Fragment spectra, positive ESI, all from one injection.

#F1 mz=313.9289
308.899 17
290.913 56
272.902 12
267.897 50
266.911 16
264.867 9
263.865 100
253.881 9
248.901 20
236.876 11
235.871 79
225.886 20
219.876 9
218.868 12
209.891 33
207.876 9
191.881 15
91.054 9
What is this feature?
Reads as inorganic or metal-containing ion. Eluted at 17 s.

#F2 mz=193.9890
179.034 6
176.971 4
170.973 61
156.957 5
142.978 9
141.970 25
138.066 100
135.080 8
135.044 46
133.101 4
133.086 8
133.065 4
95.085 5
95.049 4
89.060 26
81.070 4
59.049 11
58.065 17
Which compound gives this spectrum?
Not annotated. Eluted at 91 s.

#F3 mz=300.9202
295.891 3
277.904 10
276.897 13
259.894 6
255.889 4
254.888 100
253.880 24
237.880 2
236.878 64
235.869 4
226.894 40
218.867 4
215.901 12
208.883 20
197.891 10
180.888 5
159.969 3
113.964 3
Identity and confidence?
Reads as inorganic or metal-containing ion. Eluted at 16 s.

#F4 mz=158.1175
158.117 35 C8H16NO2+ precursor
146.961 8
141.091 21 C8H13O2+
140.107 71 C8H14NO+
125.002 100
123.080 17 C8H11O+
112.112 8 C7H14N+
106.992 28
102.091 37 C5H12NO+
97.101 34 C7H13+
97.065 27 C6H9O+
97.008 20
95.085 77 C7H11+
81.070 13 C6H9+
69.070 10 C5H9+
57.070 9 C4H9+
56.050 14 C3H6N+
55.055 11 C4H7+
Identity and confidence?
Composition C8H16NO2+; not identified further. Eluted at 58 s.

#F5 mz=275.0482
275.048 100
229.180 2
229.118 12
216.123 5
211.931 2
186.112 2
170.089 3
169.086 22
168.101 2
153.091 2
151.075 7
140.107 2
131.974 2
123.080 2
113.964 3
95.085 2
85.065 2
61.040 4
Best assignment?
Unknown. Eluted at 41 s.

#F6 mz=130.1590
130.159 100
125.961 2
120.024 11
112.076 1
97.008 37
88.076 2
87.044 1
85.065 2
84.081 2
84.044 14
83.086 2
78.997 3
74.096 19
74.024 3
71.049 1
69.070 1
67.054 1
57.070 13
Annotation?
Ion formula probably C8H20N+. Eluted at 105 s.

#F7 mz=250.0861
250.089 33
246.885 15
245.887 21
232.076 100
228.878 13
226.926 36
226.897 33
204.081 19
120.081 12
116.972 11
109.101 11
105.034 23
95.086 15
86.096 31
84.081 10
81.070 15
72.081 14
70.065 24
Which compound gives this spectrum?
Composition C16H12NO2+; not identified further. Eluted at 7 s.

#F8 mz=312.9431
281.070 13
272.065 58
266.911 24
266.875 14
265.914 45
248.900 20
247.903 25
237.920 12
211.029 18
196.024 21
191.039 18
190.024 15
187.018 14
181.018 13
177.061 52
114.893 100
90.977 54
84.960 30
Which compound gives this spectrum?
Not annotated. Eluted at 20 s.

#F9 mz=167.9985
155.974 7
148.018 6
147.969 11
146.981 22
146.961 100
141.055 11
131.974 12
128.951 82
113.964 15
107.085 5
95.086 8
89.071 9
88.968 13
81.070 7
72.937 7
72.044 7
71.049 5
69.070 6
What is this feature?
No annotation. Eluted at 17 s.

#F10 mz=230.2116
230.211 100 C13H28NO2+ precursor
212.092 14
207.044 14
189.034 7
184.116 11
184.097 6
170.089 19
169.086 7
152.079 11
130.123 30 C7H16NO+
116.070 6 C5H10NO2+
114.091 7 C6H12NO+
97.065 5 C6H9O+
90.091 19 C4H12NO+
86.096 12 C5H12N+
84.044 6 C4H6NO+
72.081 26 C4H10N+
70.065 6 C4H8N+
Identity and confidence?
Ion formula probably C13H28NO2+. Eluted at 39 s.

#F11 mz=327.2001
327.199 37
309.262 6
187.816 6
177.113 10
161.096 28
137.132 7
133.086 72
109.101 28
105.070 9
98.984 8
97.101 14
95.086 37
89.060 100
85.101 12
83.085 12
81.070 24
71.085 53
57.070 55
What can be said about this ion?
Tentative formulas, best first: C14H31O8+ (score 0.21, explains 85%); C13H28N4NaO4+ (score 0.08, explains 94%). Small ions: 137.132 C10H17+, 133.086 C6H13O3+, 109.101 C8H13+, 105.070 C8H9+, 97.101 C7H13+, 95.086 C7H11+, 89.060 C4H9O2+, 85.101 C6H13+, 83.085 C6H11+, 81.070 C6H9+, 71.085 C5H11+, 57.070 C4H9+. Eluted at 12 s.

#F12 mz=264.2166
247.133 24
218.065 32
205.086 30
201.148 86 C11H21O3+
183.138 100 C11H19O2+
116.070 25
107.085 25 C8H11+
101.060 23 C5H9O2+
99.044 34 C5H7O2+
97.065 28 C6H9O+
95.085 41 C7H11+
95.049 25 C6H7O+
93.070 35 C7H9+
87.044 40 C4H7O2+
85.065 23 C5H9O+
81.070 38 C6H9+
71.049 30 C4H7O+
69.070 23 C5H9+
What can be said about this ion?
Ion formula probably C13H30NO4+. A better scan would help confirm this. Eluted at 131 s.

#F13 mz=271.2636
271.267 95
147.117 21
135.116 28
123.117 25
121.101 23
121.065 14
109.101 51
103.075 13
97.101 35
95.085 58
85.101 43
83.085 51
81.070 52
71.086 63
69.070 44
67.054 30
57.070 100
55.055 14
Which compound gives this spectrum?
Tentative formulas, best first: C17H35O2+ (score 0.66, explains 100%). If right, neutral C17H34O2, [M+H]+. Assuming C17H35O2+: peaks explained: 135.116 C10H15+, 123.117 C9H15+, 121.101 C9H13+, 109.101 C8H13+, 103.075 C5H11O2+, 97.101 C7H13+, 95.085 C7H11+, 85.101 C6H13+, 83.085 C6H11+, 81.070 C6H9+, 71.086 C5H11+, 69.070 C5H9+, 67.054 C5H7+, 57.070 C4H9+, 55.055 C4H7+. Eluted at 9 s.

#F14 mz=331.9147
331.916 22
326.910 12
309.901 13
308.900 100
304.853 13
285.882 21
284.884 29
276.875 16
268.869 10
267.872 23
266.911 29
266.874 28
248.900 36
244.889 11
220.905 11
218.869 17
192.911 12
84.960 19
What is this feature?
Reads as inorganic or metal-containing ion. Eluted at 19 s.

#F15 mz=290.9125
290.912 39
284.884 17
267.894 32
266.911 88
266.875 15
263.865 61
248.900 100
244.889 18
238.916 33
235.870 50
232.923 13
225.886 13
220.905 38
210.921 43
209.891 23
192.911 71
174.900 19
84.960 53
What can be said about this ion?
Reads as inorganic or metal-containing ion. Eluted at 18 s.

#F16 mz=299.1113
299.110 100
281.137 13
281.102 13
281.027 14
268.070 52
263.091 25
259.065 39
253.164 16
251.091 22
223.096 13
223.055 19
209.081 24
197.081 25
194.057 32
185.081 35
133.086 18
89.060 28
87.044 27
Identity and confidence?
Precursor loses H2O to 281.102, CH5N to 268.070, 2 H2O to 263.091. Small ions: 133.086 C6H13O3+, 89.060 C4H9O2+, 87.044 C4H7O2+. Eluted at 60 s.

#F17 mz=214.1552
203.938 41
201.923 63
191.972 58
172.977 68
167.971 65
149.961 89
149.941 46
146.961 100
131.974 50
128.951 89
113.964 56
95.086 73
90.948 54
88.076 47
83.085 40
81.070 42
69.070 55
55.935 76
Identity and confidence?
Small ions: 95.086 C7H11+, 88.076 C4H10NO+, 83.085 C6H11+, 81.070 C6H9+, 69.070 C5H9+. Eluted at 14 s.

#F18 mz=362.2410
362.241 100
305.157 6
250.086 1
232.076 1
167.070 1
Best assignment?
Composition C18H33N3NaO3+; not identified further. Another ion of the same compound would help confirm this. Eluted at 132 s.

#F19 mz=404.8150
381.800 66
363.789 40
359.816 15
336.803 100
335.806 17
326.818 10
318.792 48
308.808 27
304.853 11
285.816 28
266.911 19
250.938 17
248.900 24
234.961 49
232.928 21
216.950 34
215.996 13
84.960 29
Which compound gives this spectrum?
Reads as inorganic or metal-containing ion. Eluted at 19 s.

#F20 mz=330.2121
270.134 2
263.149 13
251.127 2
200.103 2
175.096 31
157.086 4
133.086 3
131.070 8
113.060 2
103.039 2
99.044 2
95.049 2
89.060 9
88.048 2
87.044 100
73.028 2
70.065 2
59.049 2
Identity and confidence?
Small ions: 89.060 C4H9O2+, 87.044 C4H7O2+. Eluted at 56 s.

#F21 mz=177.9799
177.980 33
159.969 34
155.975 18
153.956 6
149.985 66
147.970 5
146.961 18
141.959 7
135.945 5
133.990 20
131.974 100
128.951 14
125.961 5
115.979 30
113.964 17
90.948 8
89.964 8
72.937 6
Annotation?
Reads as inorganic or metal-containing ion. Eluted at 17 s.

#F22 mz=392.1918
392.192 4 C17H30NO9+ precursor
214.115 5
213.112 67 C11H17O4+
195.102 21 C11H15O3+
168.073 2
167.070 33 C9H11O3+
167.034 13 C8H7O4+
163.075 19 C10H11O2+
150.027 10
149.023 100 C8H5O3+
137.060 2
135.080 4
120.080 2
107.049 3
85.028 3
71.086 18 C5H11+
70.065 2
57.070 10 C4H9+
Best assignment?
[M+NH4]+ of C17H26O9; a weak lead is Dihydrosyringin, COc1cc(CCCO)cc(OC)c1OC1OC(CO)C(O)C(O)C1O or something close to it. Eluted at 53 s.
Ranked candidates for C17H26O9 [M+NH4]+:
- Dihydrosyringin, COc1cc(CCCO)cc(OC)c1OC1OC(CO)C(O)C(O)C1O: 0.34
- other: 0.66

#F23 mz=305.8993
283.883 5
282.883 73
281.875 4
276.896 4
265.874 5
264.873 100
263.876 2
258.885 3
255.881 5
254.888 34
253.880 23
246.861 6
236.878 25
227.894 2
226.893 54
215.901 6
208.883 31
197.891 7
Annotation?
Reads as inorganic or metal-containing ion. Eluted at 18 s.

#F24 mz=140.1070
140.107 86 C8H14NO+ precursor
123.080 30 C8H11O+
122.096 9 C8H12N+
116.966 100
113.096 12 C7H13O+
97.101 20 C7H13+
97.065 75 C6H9O+
95.085 92 C7H11+
95.049 19 C6H7O+
93.070 11 C7H9+
85.028 12
81.070 31 C6H9+
79.054 11 C6H7+
69.070 10 C5H9+
67.054 16 C5H7+
56.050 30 C3H6N+
55.055 16 C4H7+
55.018 9 C3H3O+
Identity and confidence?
Composition C8H14NO+; not identified further. Eluted at 58 s.

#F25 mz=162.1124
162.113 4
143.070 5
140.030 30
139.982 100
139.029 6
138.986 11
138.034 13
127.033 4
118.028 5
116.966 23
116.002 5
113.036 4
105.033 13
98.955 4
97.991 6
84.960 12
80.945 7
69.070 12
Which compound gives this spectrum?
Ion formula probably C7H16NO3+. The call may need more than this one scan. Much of the strong signal is not assigned to this ion. Eluted at 71 s.

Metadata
Acquired on: Q Exactive
Run type: pooled QC
Method: C18 positive ESI Q Exactive Plus
Title: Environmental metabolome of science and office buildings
